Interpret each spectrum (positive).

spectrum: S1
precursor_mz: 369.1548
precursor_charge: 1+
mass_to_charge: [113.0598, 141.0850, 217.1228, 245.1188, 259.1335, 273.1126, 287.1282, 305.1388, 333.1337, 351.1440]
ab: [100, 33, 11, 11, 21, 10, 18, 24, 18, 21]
ann: ["C6H9O2+", null, "C14H17O2+", null, "C16H19O3+", "C16H17O4+", "C17H19O4+", "C17H21O5+", "C18H21O6+", "C18H23O7+"]
Result: Ion C18H25O8+, likely [M+H]+ of C18H24O8; structure open. Confidence 0.80. It comes off at 314 s.

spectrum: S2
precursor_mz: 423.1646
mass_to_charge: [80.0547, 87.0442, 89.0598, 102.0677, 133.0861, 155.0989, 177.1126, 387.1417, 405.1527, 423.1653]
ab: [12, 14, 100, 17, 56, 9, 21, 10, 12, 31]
ann: [null, "C4H7O2+", "C4H9O2+", null, "C6H13O3+", null, "C8H17O4+", null, null, "precursor"]
Result: Tentative composition C21H27O9+. Confidence 0.74. It comes off at 316 s.

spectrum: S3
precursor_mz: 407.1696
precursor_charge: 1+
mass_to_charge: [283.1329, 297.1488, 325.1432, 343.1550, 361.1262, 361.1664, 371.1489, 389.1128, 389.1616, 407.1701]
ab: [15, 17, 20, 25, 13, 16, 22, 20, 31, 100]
ann: ["C18H19O3+", "C19H21O3+", "C20H21O4+", "C20H23O5+", null, null, "C21H23O6+", null, null, "precursor"]
Result: Ion C21H27O8+, likely [M+H]+ of C21H26O8; structure open. Confidence 0.83. It comes off at 316 s.

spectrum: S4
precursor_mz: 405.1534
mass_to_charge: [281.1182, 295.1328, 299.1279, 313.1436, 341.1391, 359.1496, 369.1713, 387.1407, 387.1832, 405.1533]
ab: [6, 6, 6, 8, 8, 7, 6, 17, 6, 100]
ann: ["C18H17O3+", "C19H19O3+", "C18H19O4+", "C19H21O4+", "C20H21O5+", "C20H23O6+", null, null, null, "precursor"]
Result: The ion is C21H25O8+. A better scan would help confirm this. Confidence 0.91. It comes off at 316 s.

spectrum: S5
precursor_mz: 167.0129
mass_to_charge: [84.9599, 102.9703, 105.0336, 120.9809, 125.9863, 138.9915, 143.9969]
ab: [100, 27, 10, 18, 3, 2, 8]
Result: Likely inorganic or metal-containing ion. Confidence 0.80. It comes off at 317 s.

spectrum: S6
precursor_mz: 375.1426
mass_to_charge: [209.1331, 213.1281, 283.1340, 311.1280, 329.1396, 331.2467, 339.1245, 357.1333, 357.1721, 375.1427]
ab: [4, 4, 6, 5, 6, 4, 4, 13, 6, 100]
ann: ["C16H17+", "C15H17O+", "C18H19O3+", "C19H19O4+", "C19H21O5+", null, null, "C20H21O6+", null, "precursor"]
Result: Ion C20H23O7+, likely [M+H]+ of C20H22O7; structure open. A better scan would help confirm this. Confidence 0.81. It comes off at 320 s.

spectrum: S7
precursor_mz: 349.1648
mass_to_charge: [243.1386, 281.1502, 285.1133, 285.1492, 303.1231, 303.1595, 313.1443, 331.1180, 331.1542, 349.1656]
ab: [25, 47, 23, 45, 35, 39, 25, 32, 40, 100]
ann: ["C16H19O2+", null, "C17H17O4+", "C18H21O3+", "C17H19O5+", "C18H23O4+", "C19H21O4+", null, "C19H23O5+", "precursor"]
Result: Ion C19H25O6+, likely [M+H]+ of C19H24O6; structure open. Confidence 0.89. It comes off at 320 s.

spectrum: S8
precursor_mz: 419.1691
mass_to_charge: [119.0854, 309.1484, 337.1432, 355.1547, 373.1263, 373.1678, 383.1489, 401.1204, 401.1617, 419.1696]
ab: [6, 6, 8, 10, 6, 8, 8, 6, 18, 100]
ann: ["C9H11+", "C20H21O3+", "C21H21O4+", "C21H23O5+", null, null, "C22H23O6+", null, null, "precursor"]
Result: Tentative composition C22H27O8+. A better scan would help confirm this. Confidence 0.85. It comes off at 320 s.

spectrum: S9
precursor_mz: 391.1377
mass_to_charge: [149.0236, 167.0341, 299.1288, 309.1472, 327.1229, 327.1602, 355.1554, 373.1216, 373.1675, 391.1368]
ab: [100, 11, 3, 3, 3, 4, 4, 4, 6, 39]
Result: Tentative formulas, best first: C20H23O8+ 0.32. It comes off at 321 s.

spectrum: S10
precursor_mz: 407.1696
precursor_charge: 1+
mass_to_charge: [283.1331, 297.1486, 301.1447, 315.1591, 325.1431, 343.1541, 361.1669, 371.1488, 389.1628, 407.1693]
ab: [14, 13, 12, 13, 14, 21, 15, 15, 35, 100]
ann: ["C18H19O3+", "C19H21O3+", "C18H21O4+", "C19H23O4+", "C20H21O4+", "C20H23O5+", null, "C21H23O6+", null, "precursor"]
Result: Ion C21H27O8+, likely [M+H]+ of C21H26O8; structure open. Confidence 0.86. It comes off at 322 s.

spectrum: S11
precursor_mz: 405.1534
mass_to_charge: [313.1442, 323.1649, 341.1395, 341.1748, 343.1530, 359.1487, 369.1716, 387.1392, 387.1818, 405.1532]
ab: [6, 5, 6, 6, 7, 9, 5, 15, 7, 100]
ann: ["C19H21O4+", null, "C20H21O5+", null, "C20H23O5+", "C20H23O6+", null, null, null, "precursor"]
Result: Tentative composition C21H25O8+. A better scan would help confirm this. Confidence 0.84. It comes off at 322 s.

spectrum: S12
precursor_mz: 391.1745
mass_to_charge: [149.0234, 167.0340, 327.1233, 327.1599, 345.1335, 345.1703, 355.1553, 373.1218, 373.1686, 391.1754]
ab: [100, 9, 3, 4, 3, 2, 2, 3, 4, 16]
ann: ["C8H5O3+", "C8H7O4+", null, "C20H23O4+", null, null, null, null, null, "precursor"]
Result: Ion C21H27O7+, likely [M+H]+ of C21H26O7; structure open. Confidence 0.75. It comes off at 323 s.
Possible structures for C21H26O7 [M+H]+ (probability): Salvinorin B, COC(=O)C1CC(O)C(=O)C2C1(C)CCC1C(=O)OC(c3ccoc3)CC12C, p=0.24 | C=C1CC23CC1(O)CCC2C12C=COC(O1)C(C)(C(=O)OC)C2C3C(=O)OC, p=0.10 | CCOC(=O)C1CC(O)CC2C1C1CC3(OC(c4ccoc4)CC23C)C(=O)O1, p=0.06 | not listed, p=0.60

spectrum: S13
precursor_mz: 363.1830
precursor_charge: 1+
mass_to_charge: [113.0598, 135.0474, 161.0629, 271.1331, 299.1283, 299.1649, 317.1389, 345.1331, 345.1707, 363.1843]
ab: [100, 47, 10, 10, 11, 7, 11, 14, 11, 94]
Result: Fragments with one fitting formula: 113.0598 C6H9O2+. It comes off at 323 s.

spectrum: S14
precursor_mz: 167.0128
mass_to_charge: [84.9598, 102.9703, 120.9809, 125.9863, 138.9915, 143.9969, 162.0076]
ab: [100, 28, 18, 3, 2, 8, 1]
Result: Likely inorganic or metal-containing ion. Confidence 0.80. It comes off at 323 s.

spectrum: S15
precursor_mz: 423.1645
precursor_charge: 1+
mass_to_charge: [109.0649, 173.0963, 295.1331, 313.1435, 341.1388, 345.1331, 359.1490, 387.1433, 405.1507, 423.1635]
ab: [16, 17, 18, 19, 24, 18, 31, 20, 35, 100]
ann: ["C7H9O+", "C12H13O+", "C19H19O3+", "C19H21O4+", "C20H21O5+", "C19H21O6+", "C20H23O6+", "C21H23O7+", null, "precursor"]
Result: Ion C21H27O9+, likely [M+H]+ of C21H26O9; structure open. Confidence 0.93. It comes off at 325 s.

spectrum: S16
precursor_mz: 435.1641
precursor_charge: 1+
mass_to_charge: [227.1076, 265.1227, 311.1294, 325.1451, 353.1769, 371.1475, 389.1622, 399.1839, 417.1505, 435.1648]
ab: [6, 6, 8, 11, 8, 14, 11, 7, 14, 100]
ann: ["C15H15O2+", "C18H17O2+", null, null, null, null, null, null, null, "precursor"]
Result: Ion C22H27O9+, likely [M+H]+ of C22H26O9; structure open. A better scan would help confirm this. Confidence 0.75. It comes off at 326 s.

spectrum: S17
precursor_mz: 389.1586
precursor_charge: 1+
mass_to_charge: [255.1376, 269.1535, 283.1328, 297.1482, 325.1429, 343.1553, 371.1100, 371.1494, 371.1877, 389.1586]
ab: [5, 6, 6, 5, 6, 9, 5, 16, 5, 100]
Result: Tentative formulas, best first: C21H25O7+ 0.85. The first would be C21H24O7 as [M+H]+. Assuming C21H25O7+: peaks explained: 371.1494 C21H23O6+, 343.1553 C20H23O5+, 325.1429 C20H21O4+, 297.1482 C19H21O3+, 283.1328 C18H19O3+, 269.1535 C18H21O2+, 255.1376 C17H19O2+. Mass differences fit CH2O2 + H2O to 325.1429. It comes off at 326 s.

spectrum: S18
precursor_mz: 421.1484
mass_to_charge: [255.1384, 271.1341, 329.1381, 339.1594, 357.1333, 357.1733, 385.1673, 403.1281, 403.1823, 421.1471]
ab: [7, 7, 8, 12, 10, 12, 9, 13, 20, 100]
ann: ["C17H19O2+", "C17H19O3+", "C19H21O5+", null, "C20H21O6+", null, null, null, null, "precursor"]
Result: Tentative composition C21H25O9+. A better scan would help confirm this. Confidence 0.88. It comes off at 327 s.

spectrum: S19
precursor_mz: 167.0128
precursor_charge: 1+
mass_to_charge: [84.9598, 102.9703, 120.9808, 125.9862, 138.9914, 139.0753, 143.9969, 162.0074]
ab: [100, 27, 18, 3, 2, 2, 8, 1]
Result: Likely inorganic or metal-containing ion. Confidence 0.80. It comes off at 329 s.

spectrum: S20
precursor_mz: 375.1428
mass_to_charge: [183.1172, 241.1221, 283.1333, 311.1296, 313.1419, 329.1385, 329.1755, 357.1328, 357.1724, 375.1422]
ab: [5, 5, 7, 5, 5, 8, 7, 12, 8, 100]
ann: ["C14H15+", "C16H17O2+", "C18H19O3+", null, "C17H22NaO4+", null, null, null, null, "precursor"]
Result: Tentative composition C18H24NaO7+. A better scan would help confirm this. Confidence 0.72. It comes off at 330 s.

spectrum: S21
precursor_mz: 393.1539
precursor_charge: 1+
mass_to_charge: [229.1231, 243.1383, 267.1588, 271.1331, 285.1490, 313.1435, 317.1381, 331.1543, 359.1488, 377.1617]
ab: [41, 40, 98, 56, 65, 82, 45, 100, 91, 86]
ann: ["C15H17O2+", "C16H19O2+", null, "C17H19O3+", "C18H21O3+", "C19H21O4+", "C18H21O5+", "C19H23O5+", null, null]
Result: Tentative composition C20H25O8+. Confidence 0.86. It comes off at 331 s.

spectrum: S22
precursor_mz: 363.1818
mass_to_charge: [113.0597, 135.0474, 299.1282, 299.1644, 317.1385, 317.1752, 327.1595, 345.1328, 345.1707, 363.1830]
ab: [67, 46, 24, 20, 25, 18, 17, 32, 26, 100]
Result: Mass differences fit H2O to 345.1707. Fragments with one fitting formula: 113.0597 C6H9O2+. It comes off at 332 s.

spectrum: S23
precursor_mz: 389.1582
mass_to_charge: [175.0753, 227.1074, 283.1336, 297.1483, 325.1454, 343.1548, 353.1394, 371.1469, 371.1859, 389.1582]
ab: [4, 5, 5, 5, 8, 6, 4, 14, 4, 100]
ann: ["C11H11O2+", "C15H15O2+", "C18H19O3+", "C19H21O3+", null, null, null, "C19H24NaO6+", null, "precursor"]
Result: Tentative composition C19H26NaO7+. This ion alone may not settle the call. Confidence 0.58. It comes off at 334 s.

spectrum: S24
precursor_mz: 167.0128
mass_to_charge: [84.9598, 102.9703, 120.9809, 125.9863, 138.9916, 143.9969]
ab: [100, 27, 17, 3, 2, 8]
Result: Likely inorganic or metal-containing ion. Confidence 0.80. It comes off at 335 s.

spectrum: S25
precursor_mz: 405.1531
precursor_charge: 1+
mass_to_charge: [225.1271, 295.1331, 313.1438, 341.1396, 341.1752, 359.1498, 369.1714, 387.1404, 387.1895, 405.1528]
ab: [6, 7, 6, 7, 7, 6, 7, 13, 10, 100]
ann: ["C16H17O+", "C19H19O3+", "C19H21O4+", "C20H21O5+", null, "C20H23O6+", null, null, null, "precursor"]
Result: Tentative composition C21H25O8+. A better scan would help confirm this. Confidence 0.79. It comes off at 335 s.

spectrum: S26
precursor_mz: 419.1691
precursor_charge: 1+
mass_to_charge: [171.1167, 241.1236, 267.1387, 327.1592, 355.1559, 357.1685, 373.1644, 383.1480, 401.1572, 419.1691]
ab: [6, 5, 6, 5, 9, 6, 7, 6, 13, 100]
ann: ["C13H15+", null, "C18H19O2+", "C20H23O4+", null, "C21H25O5+", "C21H25O6+", "C22H23O6+", null, "precursor"]
Result: Tentative composition C22H27O8+. A better scan would help confirm this. Confidence 0.87. It comes off at 336 s.

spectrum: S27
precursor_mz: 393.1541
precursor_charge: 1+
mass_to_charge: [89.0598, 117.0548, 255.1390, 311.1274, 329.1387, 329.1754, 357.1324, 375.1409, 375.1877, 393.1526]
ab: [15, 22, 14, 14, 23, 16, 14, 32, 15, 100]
ann: ["C4H9O2+", "C5H9O3+", "C17H19O2+", "C19H19O4+", "C19H21O5+", null, "C20H21O6+", null, null, "precursor"]
Result: Ion C20H25O8+, likely [M+H]+ of C20H24O8; structure open. Confidence 0.88. It comes off at 337 s.

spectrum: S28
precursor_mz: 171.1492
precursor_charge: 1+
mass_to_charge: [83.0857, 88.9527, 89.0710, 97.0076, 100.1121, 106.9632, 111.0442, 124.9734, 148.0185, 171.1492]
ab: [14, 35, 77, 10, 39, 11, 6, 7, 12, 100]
ann: ["C6H11+", null, "C3H9N2O+", null, "C6H14N+", null, null, null, null, "precursor"]
Result: Ion C9H19N2O+, likely [M+H]+ of C9H18N2O; structure open. A better scan would help confirm this. Confidence 0.91. It comes off at 340 s.
Possible structures for C9H18N2O [M+H]+ (probability): 2-amino-N-cyclohexylpropanamide, CC(N)C(=O)NC1CCCCC1, p=0.15 | 1-Cyclohexyl-3-ethylurea, CCNC(=O)NC1CCCCC1, p=0.03 | not listed, p=0.82

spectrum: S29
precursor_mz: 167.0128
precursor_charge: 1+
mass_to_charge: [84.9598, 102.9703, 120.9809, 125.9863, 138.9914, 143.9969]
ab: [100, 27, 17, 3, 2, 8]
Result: Likely inorganic or metal-containing ion. Confidence 0.80. It comes off at 341 s.

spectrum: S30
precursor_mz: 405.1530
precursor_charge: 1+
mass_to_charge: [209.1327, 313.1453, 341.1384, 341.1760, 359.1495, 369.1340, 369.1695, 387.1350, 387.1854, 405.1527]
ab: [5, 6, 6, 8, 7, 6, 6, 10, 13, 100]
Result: Likely metal adduct ion. Confidence 0.74. It comes off at 342 s.

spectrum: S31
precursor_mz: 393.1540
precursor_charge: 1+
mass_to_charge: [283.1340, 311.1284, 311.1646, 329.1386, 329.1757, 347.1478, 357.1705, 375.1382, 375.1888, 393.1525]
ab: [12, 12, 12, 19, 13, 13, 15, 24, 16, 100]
ann: ["C18H19O3+", "C19H19O4+", null, "C19H21O5+", null, "C19H23O6+", null, null, null, "precursor"]
Result: Ion C20H25O8+, likely [M+H]+ of C20H24O8; structure open. Confidence 0.87. It comes off at 343 s.

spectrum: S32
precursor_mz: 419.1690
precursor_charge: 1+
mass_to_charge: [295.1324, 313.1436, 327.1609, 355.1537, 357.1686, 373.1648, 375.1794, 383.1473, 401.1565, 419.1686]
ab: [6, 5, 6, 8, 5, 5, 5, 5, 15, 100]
ann: ["C19H19O3+", "C19H21O4+", null, "C21H23O5+", "C21H25O5+", "C21H25O6+", "C21H27O6+", null, null, "precursor"]
Result: Tentative composition C22H27O8+. A better scan would help confirm this. Confidence 0.80. It comes off at 343 s.

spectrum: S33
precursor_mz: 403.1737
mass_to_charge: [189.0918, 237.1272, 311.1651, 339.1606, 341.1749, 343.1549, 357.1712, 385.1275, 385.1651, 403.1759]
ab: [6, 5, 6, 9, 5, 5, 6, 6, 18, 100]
ann: ["C12H13O2+", "C17H17O+", "C20H23O3+", "C21H23O4+", "C21H25O4+", "C20H23O5+", "C21H25O5+", null, "C22H25O6+", "precursor"]
Result: Tentative composition C22H27O7+. This ion alone may not settle the call. Confidence 0.58. It comes off at 343 s.

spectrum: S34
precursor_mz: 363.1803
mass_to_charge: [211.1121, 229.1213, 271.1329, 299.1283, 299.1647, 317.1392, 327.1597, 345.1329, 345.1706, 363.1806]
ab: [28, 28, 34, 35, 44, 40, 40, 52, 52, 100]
ann: ["C15H15O+", null, "C17H19O3+", "C18H19O4+", "C19H23O3+", "C18H21O5+", "C20H23O4+", null, "C20H25O5+", "precursor"]
Result: Ion C20H27O6+, likely [M+H]+ of C20H26O6; structure open. Confidence 0.89. It comes off at 343 s.

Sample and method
Source given for the study: environmental samples
Instrument: Q Exactive
Extract: solid phase extraction (PPL), methanol
Material: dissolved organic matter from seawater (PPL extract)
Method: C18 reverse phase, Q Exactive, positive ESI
Data set: Lab ETNP 2017 and 2018
MassIVE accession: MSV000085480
